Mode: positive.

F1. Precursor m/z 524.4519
{89.060, 82}|{107.085, 37} C8H11+|{109.101, 27} C8H13+|{121.101, 22}|{125.096, 43} C8H13O+|{127.111, 22} C8H15O+|{133.086, 66}|{133.101, 27}|{147.117, 26} C11H15+|{151.112, 22} C10H15O+|{163.112, 23} C11H15O+|{165.127, 39} C11H17O+|{175.148, 24} C13H19+|{183.138, 27} C11H19O2+|{193.158, 25} C13H21O+|{235.169, 26} C15H23O2+|{239.148, 100} C10H23O6+|{301.216, 33}|{319.226, 42}|{453.335, 35}|{471.346, 64}|{489.357, 92}
Likely formula C28H58O7 ([M+NH4]+, ion C28H62NO7+). Likely class: Organooxygen compounds. A better scan would help confirm this. Estimated probability 0.90. Retention 11.5 min.

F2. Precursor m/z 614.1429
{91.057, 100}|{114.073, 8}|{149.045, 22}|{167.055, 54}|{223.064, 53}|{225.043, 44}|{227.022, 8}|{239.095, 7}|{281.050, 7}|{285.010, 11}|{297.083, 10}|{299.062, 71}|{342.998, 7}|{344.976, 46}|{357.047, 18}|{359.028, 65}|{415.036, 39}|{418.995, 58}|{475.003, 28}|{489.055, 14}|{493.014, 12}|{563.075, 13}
Likely siloxane background ion. Estimated probability 0.95. Retention 11.5 min.

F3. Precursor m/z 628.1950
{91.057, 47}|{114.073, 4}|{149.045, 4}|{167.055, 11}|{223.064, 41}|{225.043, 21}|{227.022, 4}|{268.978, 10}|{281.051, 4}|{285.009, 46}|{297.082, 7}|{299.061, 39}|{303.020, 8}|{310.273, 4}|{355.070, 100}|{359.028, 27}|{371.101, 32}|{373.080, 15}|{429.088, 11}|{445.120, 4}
Likely siloxane background ion. Estimated probability 0.95. Retention 11.5 min.

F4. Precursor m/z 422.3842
{81.070, 5} C6H9+|{83.085, 3}|{85.101, 19} C6H13+|{89.060, 96}|{95.085, 4}|{107.070, 10} C4H11O3+|{109.101, 4}|{133.086, 53}|{151.096, 10} C6H15O4+|{177.112, 10}|{195.123, 100} C8H19O5+|{404.299, 5}|{405.359, 9}
Tentatively 2-[2-[2-(2-pentadecoxyethoxy)ethoxy]ethoxy]ethanol, CCCCCCCCCCCCCCCOCCOCCOCCOCCO or a related isomer (C23H48O5, [M+NH4]+). Likely class: Organooxygen compounds. Estimated probability 0.50. Retention 11.6 min.
Candidates for C23H48O5 [M+NH4]+, with the chance of each: 2-[2-[2-(2-pentadecoxyethoxy)ethoxy]ethoxy]ethanol, CCCCCCCCCCCCCCCOCCOCCOCCOCCO, p=50% | something else, p=50%

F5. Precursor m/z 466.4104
{81.070, 5} C6H9+|{83.086, 4}|{85.101, 15} C6H13+|{89.060, 100}|{95.085, 6} C7H11+|{97.101, 4}|{105.070, 4}|{107.086, 5} C8H11+|{109.101, 6} C8H13+|{119.085, 4} C9H11+|{133.086, 74}|{145.101, 4} C11H13+|{151.096, 7} C6H15O4+|{177.112, 10}|{195.122, 6}|{239.149, 78} C10H23O6+|{449.383, 8} C25H53O6+ (NH3 lost)
Tentatively CCCCCCCCCCCCCCCOCCOCCOCCOCCOCCO or a related isomer (C25H52O6, [M+NH4]+). Likely class: Organooxygen compounds. Estimated probability 0.51. Retention 11.6 min.
Candidates for C25H52O6 [M+NH4]+, with the chance of each: CCCCCCCCCCCCCCCOCCOCCOCCOCCOCCO, p=51% | something else, p=49%

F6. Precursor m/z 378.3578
{81.070, 5} C6H9+|{85.101, 13} C6H13+|{89.060, 78}|{95.085, 3}|{97.065, 16} C6H9O+|{107.070, 5} C4H11O3+|{109.101, 4} C8H13+|{133.086, 12}|{149.023, 13}|{150.027, 5}|{151.096, 100} C6H15O4+
Tentatively 2-[2-(2-pentadecoxyethoxy)ethoxy]ethanol, CCCCCCCCCCCCCCCOCCOCCOCCO or a related isomer (C21H44O4, [M+NH4]+). Likely class: Organooxygen compounds. Estimated probability 0.63. Retention 11.6 min.
Candidates for C21H44O4 [M+NH4]+, with the chance of each: 2-[2-(2-pentadecoxyethoxy)ethoxy]ethanol, CCCCCCCCCCCCCCCOCCOCCOCCO, p=63% | something else, p=37%

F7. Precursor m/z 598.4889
{81.070, 17} C6H9+|{83.086, 10} C6H11+|{85.101, 22} C6H13+|{87.044, 8} C4H7O2+|{89.060, 100}|{93.070, 10} C7H9+|{95.085, 18} C7H11+|{97.101, 9} C7H13+|{105.070, 10} C8H9+|{107.085, 12} C8H11+|{109.101, 15} C8H13+|{119.085, 11} C9H11+|{121.101, 13}|{133.086, 61}|{133.101, 9}|{177.112, 20}|{264.269, 12} C18H34N+|{290.284, 25} C20H36N+|{308.293, 12}|{562.518, 14}|{580.530, 31}|{581.458, 10}
Ion formula probably C31H68NO9+. Estimated probability 0.57. Retention 11.6 min.

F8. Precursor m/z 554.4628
{81.070, 6} C6H9+|{83.086, 5} C6H11+|{85.101, 19} C6H13+|{87.044, 6} C4H7O2+|{89.060, 100}|{91.058, 13}|{93.070, 5} C7H9+|{95.085, 6} C7H11+|{97.101, 8} C7H13+|{107.086, 5} C8H11+|{109.101, 6} C8H13+|{117.091, 5} C6H13O2+|{133.086, 61}|{167.056, 8} C5H11O6+|{177.112, 19}|{225.043, 5}|{299.061, 7}|{327.201, 12} C14H31O8+|{371.065, 14}|{418.995, 32}|{489.056, 9}|{537.435, 14} C29H61O8+ (NH3 lost)
Tentatively CCCCCCCCCCCCCCCOCCOCCOCCOCCOCCOCCOCCO or a related isomer (C29H60O8, [M+NH4]+). Likely class: Organooxygen compounds. Estimated probability 0.51. Retention 11.6 min.
Candidates for C29H60O8 [M+NH4]+, with the chance of each: CCCCCCCCCCCCCCCOCCOCCOCCOCCOCCOCCOCCO, p=42% | something else, p=58%

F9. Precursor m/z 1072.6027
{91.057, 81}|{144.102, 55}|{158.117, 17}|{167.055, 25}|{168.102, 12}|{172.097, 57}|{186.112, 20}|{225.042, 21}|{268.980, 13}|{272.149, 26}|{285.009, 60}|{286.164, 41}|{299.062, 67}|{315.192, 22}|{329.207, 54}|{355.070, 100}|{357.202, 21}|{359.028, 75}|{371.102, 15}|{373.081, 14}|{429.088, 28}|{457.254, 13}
Likely siloxane background ion. Estimated probability 0.95. Retention 11.6 min.

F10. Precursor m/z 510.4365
{81.070, 5} C6H9+|{83.086, 5} C6H11+|{85.101, 18} C6H13+|{87.044, 4}|{89.060, 100}|{93.070, 6} C7H9+|{95.086, 7} C7H11+|{97.101, 6} C7H13+|{105.070, 5} C8H9+|{107.086, 6} C8H11+|{109.101, 5} C8H13+|{111.117, 4}|{119.085, 6} C9H11+|{121.101, 4}|{133.086, 55}|{145.101, 4}|{147.117, 6} C11H15+|{159.117, 4} C12H15+|{177.112, 18}|{283.175, 18} C12H27O7+|{299.293, 5}|{493.409, 20} C27H57O7+ (NH3 lost)
Tentatively CCCCCCCCCCCCCCCOCCOCCOCCOCCOCCOCCO or a related isomer (C27H56O7, [M+NH4]+). Likely class: Organooxygen compounds. Estimated probability 0.51. Retention 11.6 min.
Candidates for C27H56O7 [M+NH4]+, with the chance of each: CCCCCCCCCCCCCCCOCCOCCOCCOCCOCCOCCO, p=51% | something else, p=49%

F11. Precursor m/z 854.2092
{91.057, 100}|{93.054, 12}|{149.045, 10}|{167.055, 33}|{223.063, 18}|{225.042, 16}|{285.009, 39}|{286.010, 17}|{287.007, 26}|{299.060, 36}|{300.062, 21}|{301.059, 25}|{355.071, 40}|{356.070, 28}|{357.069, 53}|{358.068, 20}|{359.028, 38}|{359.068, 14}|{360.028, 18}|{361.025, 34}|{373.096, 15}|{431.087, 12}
Likely siloxane background ion. A better scan would help confirm this. Estimated probability 0.93. Retention 11.6 min.

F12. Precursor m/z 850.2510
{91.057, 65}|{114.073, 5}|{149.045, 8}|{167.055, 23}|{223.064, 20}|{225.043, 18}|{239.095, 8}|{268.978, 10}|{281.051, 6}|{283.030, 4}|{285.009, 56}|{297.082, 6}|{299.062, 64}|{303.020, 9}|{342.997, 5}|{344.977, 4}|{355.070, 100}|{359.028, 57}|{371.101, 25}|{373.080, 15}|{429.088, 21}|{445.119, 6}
Likely siloxane background ion. Estimated probability 0.95. Retention 11.7 min.

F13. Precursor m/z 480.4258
{81.070, 10} C6H9+|{83.085, 7} C6H11+|{89.060, 56}|{93.070, 5} C7H9+|{95.085, 16} C7H11+|{97.101, 6} C7H13+|{109.101, 10} C8H13+|{111.117, 7} C8H15+|{119.086, 6} C9H11+|{121.101, 8}|{123.116, 7} C9H15+|{133.086, 33}|{133.101, 5}|{135.079, 4}|{135.117, 8} C10H15+|{145.101, 5} C11H13+|{173.132, 4} C13H17+|{177.112, 6}|{195.123, 100} C8H19O5+|{277.287, 5}|{295.299, 6}|{354.337, 5}
Ion formula probably C26H58NO6+. This spectrum alone may not be enough to confirm it. Estimated probability 0.77. Retention 11.7 min.

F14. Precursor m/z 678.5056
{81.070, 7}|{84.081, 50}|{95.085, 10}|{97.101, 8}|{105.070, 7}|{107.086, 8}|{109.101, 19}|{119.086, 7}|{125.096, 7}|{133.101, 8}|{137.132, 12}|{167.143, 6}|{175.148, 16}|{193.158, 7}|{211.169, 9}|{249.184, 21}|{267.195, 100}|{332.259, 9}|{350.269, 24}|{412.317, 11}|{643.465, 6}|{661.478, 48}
Tentative formulas, best first: C38H68N3O7+, score 0.78; C36H73NO8P+, score 0.16. Assuming C38H68N3O7+: peaks explained: 661.478 C38H65N2O7+, 412.317 C22H42N3O4+, 350.269 C21H36NO3+, 267.195 C16H27O3+, 249.184 C16H25O2+, 211.169 C13H23O2+, 193.158 C13H21O+, 175.148 C13H19+, 167.143 C11H19O+, 137.132 C10H17+, 125.096 C8H13O+, 119.086 C9H11+, 109.101 C8H13+, 107.086 C8H11+, 105.070 C8H9+, 97.101 C7H13+, 95.085 C7H11+, 84.081 C5H10N+, 81.070 C6H9+. Losses from the precursor: NH3 to 661.478. Retention 11.7 min.

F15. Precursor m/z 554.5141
{81.070, 12} C6H9+|{83.086, 6} C6H11+|{93.070, 7} C7H9+|{95.085, 17} C7H11+|{97.101, 5} C7H13+|{105.070, 3}|{107.085, 6} C8H11+|{109.101, 10} C8H13+|{111.117, 3}|{119.085, 4}|{121.101, 6}|{123.117, 3}|{133.101, 3}|{135.117, 6} C10H15+|{147.117, 3}|{244.227, 13} C14H30NO2+|{292.300, 31} C20H38N+|{310.310, 32} C20H40NO+|{518.493, 10} C34H64NO2+ (2 H2O lost)|{536.503, 100} C34H66NO3+ (H2O lost)|{554.513, 5} C34H68NO4+ (precursor)
A weak lead: Cer 34:1;O3, C34H67NO4, [M+H]+. Estimated probability 0.69. Retention 11.7 min.

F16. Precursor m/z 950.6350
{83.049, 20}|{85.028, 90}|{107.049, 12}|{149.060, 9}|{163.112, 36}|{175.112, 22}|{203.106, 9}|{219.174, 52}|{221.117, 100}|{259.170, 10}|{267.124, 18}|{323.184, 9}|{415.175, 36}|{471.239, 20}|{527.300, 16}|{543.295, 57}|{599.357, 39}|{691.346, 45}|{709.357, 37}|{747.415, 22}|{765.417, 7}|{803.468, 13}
Fragments with one fitting formula: 163.112 C11H15O+, 107.049 C7H7O+, 85.028 C4H5O2+, 83.049 C5H7O+. Retention 11.7 min.

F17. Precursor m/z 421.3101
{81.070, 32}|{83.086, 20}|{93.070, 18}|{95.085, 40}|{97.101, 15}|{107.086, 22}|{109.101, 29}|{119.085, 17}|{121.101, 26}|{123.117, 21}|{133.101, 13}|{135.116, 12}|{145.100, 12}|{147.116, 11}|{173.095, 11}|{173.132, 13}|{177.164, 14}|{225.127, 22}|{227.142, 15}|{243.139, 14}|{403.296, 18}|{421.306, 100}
Tentative formulas, best first: C29H41O2+, score 0.93. Assuming C29H41O2+: main product ions: 243.139 C16H19O2+, 227.142 C16H19O+, 225.127 C16H17O+, 177.164 C13H21+, 173.132 C13H17+, 147.116 C11H15+, 145.100 C11H13+, 123.117 C9H15+, 119.085 C9H11+, 109.101 C8H13+, 107.086 C8H11+, 97.101 C7H13+, 95.085 C7H11+, 93.070 C7H9+, 83.086 C6H11+, 81.070 C6H9+. Retention 11.7 min.

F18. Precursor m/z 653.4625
{81.070, 18} C6H9+|{93.070, 20} C7H9+|{95.085, 27} C7H11+|{105.070, 16} C8H9+|{107.085, 20} C8H11+|{109.101, 15} C8H13+|{111.080, 32} C7H11O+|{119.085, 14} C9H11+|{121.101, 24}|{135.117, 33} C10H15+|{147.117, 18} C11H15+|{149.096, 14} C10H13O+|{157.086, 100} C8H13O3+|{159.117, 15} C12H15+|{161.132, 15} C12H17+|{193.122, 12} C12H17O2+|{259.169, 13} C17H23O2+|{277.181, 20} C17H25O3+|{513.355, 16}|{599.429, 18} C37H59O6+ (3 H2O lost)|{617.437, 31}|{635.453, 16} C37H63O8+ (H2O lost)
Likely formula C37H64O9 ([M+H]+, ion C37H65O9+). Estimated probability 0.76. Retention 11.7 min.
Candidates for C37H64O9 [M+H]+, with the chance of each: CCC1(O)OC(C2CC(C)C(C3(CC)CCC(C4(C)CCC5(CC(O)C(C)C(C(C)C(CO)C(C)C=O)O5)O4)O3)O2)C(C)CC1C, p=13% | CCC1(O)OC(C2COC(C3(CC)CCC(C4(C)CCC5(CC(O)C(C)C(C(C)C(CO)C(C)C=O)O5)O4)O3)C2C)C(C)CC1C, p=5% | something else, p=82%

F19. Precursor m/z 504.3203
{81.070, 4}|{85.101, 18} C6H13+|{89.060, 98} C4H9O2+|{95.085, 5} C7H11+|{97.101, 6} C7H13+|{99.117, 3}|{107.086, 3}|{109.101, 5} C8H13+|{111.117, 4}|{121.101, 3}|{133.086, 60}|{151.096, 4}|{177.112, 13} C8H17O4+|{195.122, 3}|{239.149, 26} C10H23O6+|{257.248, 7} C16H33O2+|{301.272, 4}|{407.336, 100} C22H47O6+ (H3NO3S lost)
Likely C12-alkyl-5-ethoxy-sulfate, CCCCCCCCCCCCOCCOCCOCCOCCOCCOS(=O)(=O)O or a close isomer (C22H46O9S, [M+NH4]+). Likely class: Organic sulfuric acids and derivatives. Estimated probability 0.74. Retention 11.8 min.
Candidates for C22H46O9S [M+NH4]+, with the chance of each: C12-alkyl-5-ethoxy-sulfate, CCCCCCCCCCCCOCCOCCOCCOCCOCCOS(=O)(=O)O, p=74% | something else, p=26%

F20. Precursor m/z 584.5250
{81.070, 18} C6H9+|{83.086, 10} C6H11+|{93.070, 14} C7H9+|{95.085, 15} C7H11+|{107.086, 12} C8H11+|{109.101, 15} C8H13+|{110.060, 12} C6H8NO+|{114.055, 9} C5H8NO2+|{119.086, 9} C9H11+|{121.101, 13}|{135.117, 10} C10H15+|{146.081, 10} C6H12NO3+|{278.248, 24} C18H32NO+|{282.243, 10} C17H32NO2+|{292.264, 13} C19H34NO+|{296.258, 28} C18H34NO2+|{310.274, 100} C19H36NO2+|{328.285, 13} C19H38NO3+|{534.488, 9} C34H64NO3+ (CH6O2 lost)|{548.502, 32} C35H66NO3+ (2 H2O lost)|{552.500, 10}|{566.513, 48} C35H68NO4+ (H2O lost)
Likely the lipid Cer 35:1;O4 (C35H69NO5, [M+H]+). Estimated probability 0.81. Retention 11.8 min.

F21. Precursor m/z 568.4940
{81.070, 32} C6H9+|{91.058, 25}|{93.070, 27} C7H9+|{95.085, 27} C7H11+|{107.086, 25} C8H11+|{109.101, 15} C8H13+|{119.085, 18} C9H11+|{121.101, 24}|{123.117, 15} C9H15+|{133.101, 16}|{135.117, 13} C10H15+|{145.100, 13} C11H13+|{167.055, 14}|{223.063, 19}|{225.042, 16}|{237.078, 55}|{285.010, 23}|{299.062, 56}|{306.280, 24} C20H36NO+|{355.069, 29}|{532.469, 16}|{550.482, 100} C34H64NO4+ (H2O lost)
Likely the lipid Cer 34:2;O4 (C34H65NO5, [M+H]+). Estimated probability 0.76. Retention 11.8 min.

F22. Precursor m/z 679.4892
{84.081, 33} C5H10N+|{95.086, 22} C7H11+|{97.101, 17} C7H13+|{107.085, 11} C8H11+|{109.101, 42} C8H13+|{119.086, 11} C9H11+|{121.101, 10}|{125.096, 11} C8H13O+|{127.112, 9} C8H15O+|{137.096, 9} C9H13O+|{137.132, 37} C10H17+|{147.113, 14} C6H15N2O2+|{153.090, 15} C9H13O2+|{175.148, 21} C13H19+|{195.137, 10} C12H19O2+|{231.174, 8} C16H23O+|{249.185, 48} C16H25O2+|{267.195, 100} C16H27O3+|{395.290, 23} C22H39N2O4+|{413.301, 97} C22H41N2O5+|{661.478, 20} C38H65N2O7+ (H2O lost)|{679.489, 50} C38H67N2O8+ (precursor)
Ion formula probably C38H67N2O8+. Estimated probability 0.60. Retention 11.8 min.

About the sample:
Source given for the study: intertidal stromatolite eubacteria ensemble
Acquired on: Q Exactive
Material: pool water (dissolved organic matter)
Extract: methanol (100%)
Site: S6
Method: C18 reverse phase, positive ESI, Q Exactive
Setting: stromatolite barrage pool
Dataset: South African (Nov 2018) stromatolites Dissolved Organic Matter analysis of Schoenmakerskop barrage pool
